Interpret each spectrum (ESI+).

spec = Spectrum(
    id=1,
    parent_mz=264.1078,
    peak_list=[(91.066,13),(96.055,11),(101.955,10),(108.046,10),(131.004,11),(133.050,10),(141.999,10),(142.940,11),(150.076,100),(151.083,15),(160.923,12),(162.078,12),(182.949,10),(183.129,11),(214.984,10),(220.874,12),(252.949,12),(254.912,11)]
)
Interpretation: Best ion formula, uncertain: C11H14N5O3+. (p = 0.68). Retention time: 1.8 min.
Assigned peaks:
150.076 C6H8N5+
133.050 C6H5N4+
108.046 C6H6NO+
96.055 C4H6N3+

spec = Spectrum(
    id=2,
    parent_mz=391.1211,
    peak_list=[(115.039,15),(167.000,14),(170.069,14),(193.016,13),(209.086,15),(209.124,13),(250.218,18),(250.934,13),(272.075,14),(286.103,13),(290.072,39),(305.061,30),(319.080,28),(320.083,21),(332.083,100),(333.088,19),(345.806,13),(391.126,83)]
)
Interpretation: Best ion formula, uncertain: C21H19N4O2S+. (p = 0.59). Retention time: 3.8 min.
Structure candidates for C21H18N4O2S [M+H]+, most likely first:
Shermilamine B, CC(=O)NCCc1c2c(c3nccc4c3c1Nc1ccccc1-4)N=C(O)CS2: 0.44
none of these: 0.56
Assigned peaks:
391.126 C21H19N4O2S+ (precursor)
332.083 C19H14N3OS+ (C2H5NO lost)
320.083 C18H14N3OS+ (C3H5NO lost)
305.061 C19H13O2S+ (C2H6N4 lost)
286.103 C15H16N3OS+
272.075 C15H14NO2S+
193.016 C7H5N4OS+
170.069 C10H8N3+

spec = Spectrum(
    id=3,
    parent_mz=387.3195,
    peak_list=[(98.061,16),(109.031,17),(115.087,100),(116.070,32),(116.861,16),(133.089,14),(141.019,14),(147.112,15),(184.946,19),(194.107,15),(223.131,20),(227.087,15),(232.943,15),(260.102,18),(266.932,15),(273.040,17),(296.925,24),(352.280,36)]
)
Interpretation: Best ion formula, uncertain: C21H43N2O4+. A better scan would help confirm this. Some main peaks are unassigned, so the spectrum may be mixed. Retention time: 5.5 min.

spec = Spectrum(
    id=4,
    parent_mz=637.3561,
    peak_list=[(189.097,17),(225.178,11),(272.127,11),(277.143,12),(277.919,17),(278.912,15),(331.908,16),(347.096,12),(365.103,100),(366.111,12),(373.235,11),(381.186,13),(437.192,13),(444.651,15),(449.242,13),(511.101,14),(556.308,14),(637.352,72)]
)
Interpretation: Best ion formula, uncertain: C32H54NaO11+. Retention time: 5.7 min.

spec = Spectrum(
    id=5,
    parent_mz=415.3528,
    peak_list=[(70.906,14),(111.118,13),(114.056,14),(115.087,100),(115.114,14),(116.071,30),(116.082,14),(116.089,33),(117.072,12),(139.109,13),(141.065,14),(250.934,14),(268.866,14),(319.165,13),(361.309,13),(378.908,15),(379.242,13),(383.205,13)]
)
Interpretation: Best ion formula, uncertain: C23H47N2O4+. A better scan would help confirm this. Some main peaks are unassigned, so the spectrum may be mixed. Retention time: 5.9 min.

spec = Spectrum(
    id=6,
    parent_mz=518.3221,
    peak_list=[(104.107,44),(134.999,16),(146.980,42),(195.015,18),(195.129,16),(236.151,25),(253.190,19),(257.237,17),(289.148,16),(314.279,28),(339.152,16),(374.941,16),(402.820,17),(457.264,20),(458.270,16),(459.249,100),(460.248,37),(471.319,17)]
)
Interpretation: A weak lead: LPC 16:0, C24H50NO7P, [M+Na]+. (p = 0.58). Retention time: 6.3 min.
Assigned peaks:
459.249 C21H41NaO7P+ (C3H9N lost)
457.264 C22H43NaO6P+ (C2H7NO lost)
339.152 C12H29NaO7P+
146.980 C2H5NaO4P+
104.107 C5H14NO+

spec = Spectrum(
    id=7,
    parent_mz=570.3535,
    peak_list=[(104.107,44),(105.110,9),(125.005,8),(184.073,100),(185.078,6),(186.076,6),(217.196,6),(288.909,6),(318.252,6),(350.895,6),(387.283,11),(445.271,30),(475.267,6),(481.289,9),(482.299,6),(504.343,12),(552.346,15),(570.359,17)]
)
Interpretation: C30H53NO7P+; most likely C30H52NO7P as [M+H]+. No structure assigned. Class: Glycerophospholipids. (p = 0.93). Retention time: 6.4 min.
Assigned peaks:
570.359 C30H53NO7P+ (precursor)
552.346 C30H51NO6P+ (H2O lost)
504.343 C26H51NO6P+ (C4H2O lost)
482.299 C26H45NO5P+ (C4H8O2 lost)
481.289 C30H42O3P+ (H11NO4 lost)
445.271 C23H42O6P+
217.196 C16H25+
184.073 C5H15NO4P+
104.107 C5H14NO+

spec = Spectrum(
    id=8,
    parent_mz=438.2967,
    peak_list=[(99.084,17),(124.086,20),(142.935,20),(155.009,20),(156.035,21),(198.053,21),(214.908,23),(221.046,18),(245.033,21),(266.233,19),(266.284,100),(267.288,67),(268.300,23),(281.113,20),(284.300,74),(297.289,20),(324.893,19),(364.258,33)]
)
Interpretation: Best ion formula, uncertain: C21H45NO6P+. Retention time: 6.4 min.

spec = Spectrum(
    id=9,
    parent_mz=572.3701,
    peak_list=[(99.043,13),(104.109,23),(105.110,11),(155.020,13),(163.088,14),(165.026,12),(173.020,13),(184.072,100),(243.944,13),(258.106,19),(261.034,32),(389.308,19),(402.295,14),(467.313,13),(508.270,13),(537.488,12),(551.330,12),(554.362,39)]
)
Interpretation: Likely the lipid LPC 22:4 (C30H54NO7P, [M+H]+). (p = 0.82). Retention time: 6.5 min.
Assigned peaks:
554.362 C30H53NO6P+ (H2O lost)
184.072 C5H15NO4P+
173.020 C3H10O6P+
104.109 C5H14NO+
99.043 C5H7O2+

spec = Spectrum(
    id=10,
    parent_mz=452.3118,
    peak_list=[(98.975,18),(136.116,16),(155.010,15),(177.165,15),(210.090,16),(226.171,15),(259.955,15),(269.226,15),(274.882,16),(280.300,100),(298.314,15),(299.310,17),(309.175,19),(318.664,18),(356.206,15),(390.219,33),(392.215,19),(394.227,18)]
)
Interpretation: Best ion formula, uncertain: C22H47NO6P+. A better scan would help confirm this. Some main peaks are unassigned, so the spectrum may be mixed. Retention time: 6.7 min.

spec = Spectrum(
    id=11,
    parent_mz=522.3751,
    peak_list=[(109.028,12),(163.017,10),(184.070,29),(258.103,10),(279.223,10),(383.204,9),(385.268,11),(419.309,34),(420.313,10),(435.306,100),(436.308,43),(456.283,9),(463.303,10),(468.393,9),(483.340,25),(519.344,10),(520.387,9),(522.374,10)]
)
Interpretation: Best ion formula, uncertain: C28H53NNaO6+. This ion alone may not settle the call. (p = 0.68). Retention time: 6.7 min.
Assigned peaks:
522.374 C28H53NNaO6+ (precursor)
463.303 C25H44NaO6+ (C3H9N lost)
419.309 C24H44NaO4+
385.268 C25H37O3+
109.028 C6H5O2+

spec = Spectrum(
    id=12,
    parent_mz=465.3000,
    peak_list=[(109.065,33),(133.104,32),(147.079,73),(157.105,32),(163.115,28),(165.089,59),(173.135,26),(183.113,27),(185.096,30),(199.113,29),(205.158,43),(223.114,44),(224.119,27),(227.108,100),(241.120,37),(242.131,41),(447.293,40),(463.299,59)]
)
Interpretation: Best ion formula, uncertain: C30H41O4+. (p = 0.60). Retention time: 6.9 min.
Assigned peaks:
447.293 C30H39O3+ (H2O lost)
241.120 C16H17O2+
227.108 C15H15O2+
205.158 C14H21O+
199.113 C14H15O+
185.096 C13H13O+
165.089 C10H13O2+
147.079 C10H11O+
109.065 C7H9O+

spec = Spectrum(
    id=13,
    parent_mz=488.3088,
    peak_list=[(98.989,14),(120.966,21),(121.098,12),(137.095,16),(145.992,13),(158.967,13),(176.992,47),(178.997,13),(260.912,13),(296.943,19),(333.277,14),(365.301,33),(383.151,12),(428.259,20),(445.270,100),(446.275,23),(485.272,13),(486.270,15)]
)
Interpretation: A weak lead: LPE O-18:1, C23H48NO6P, [M+Na]+. (p = 0.58). Retention time: 6.9 min.
Assigned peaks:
445.270 C21H43NaO6P+ (C2H5N lost)
365.301 C21H42NaO3+
137.095 C9H13O+

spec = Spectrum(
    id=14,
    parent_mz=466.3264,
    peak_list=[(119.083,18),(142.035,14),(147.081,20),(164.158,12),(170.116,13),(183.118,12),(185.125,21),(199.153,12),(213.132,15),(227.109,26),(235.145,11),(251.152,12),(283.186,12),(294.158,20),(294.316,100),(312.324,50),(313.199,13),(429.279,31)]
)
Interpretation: Best ion formula, uncertain: C23H49NO6P+. A better scan would help confirm this. (p = 0.69). Retention time: 7.0 min.
Assigned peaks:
312.324 C20H42NO+
294.316 C20H40N+
235.145 C11H24O3P+
183.118 C14H15+
170.116 C9H16NO2+
147.081 C10H11O+
119.083 C9H11+

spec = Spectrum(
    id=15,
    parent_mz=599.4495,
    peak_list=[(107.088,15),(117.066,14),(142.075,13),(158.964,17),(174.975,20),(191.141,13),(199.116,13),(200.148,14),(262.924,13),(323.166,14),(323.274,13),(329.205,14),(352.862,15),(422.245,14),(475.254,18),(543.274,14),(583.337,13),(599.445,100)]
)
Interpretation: Best ion formula, uncertain: C32H64NaO8+. This ion alone may not settle the call. Some main peaks are unassigned, so the spectrum may be mixed. Retention time: 7.3 min.

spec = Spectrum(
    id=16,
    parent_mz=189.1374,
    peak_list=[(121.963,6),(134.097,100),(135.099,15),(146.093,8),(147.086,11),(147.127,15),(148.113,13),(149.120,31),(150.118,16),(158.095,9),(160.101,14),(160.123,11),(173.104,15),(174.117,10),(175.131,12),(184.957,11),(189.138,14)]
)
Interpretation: Best ion formula, uncertain: C12H17N2+. A better scan would help confirm this. (p = 0.58). Retention time: 9.5 min.
Assigned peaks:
189.138 C12H17N2+ (precursor)
158.095 C11H12N+ (CH5N lost)
148.113 C10H14N+ (C2H3N lost)
134.097 C9H12N+ (C3H5N lost)

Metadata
Species named by the depositors: Scleractinia
Mass spectrometer: maXis
Preparation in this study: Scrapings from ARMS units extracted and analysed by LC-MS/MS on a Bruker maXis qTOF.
Sample metadata: setting: coral reef with pH gradient, Papua New Guinea; method: maXis qTOF LC-MS; material: ARMS unit scrapings
Dataset: Papua New Guinea pH gradient ARMS
Keywords: marine, coral, ARMS
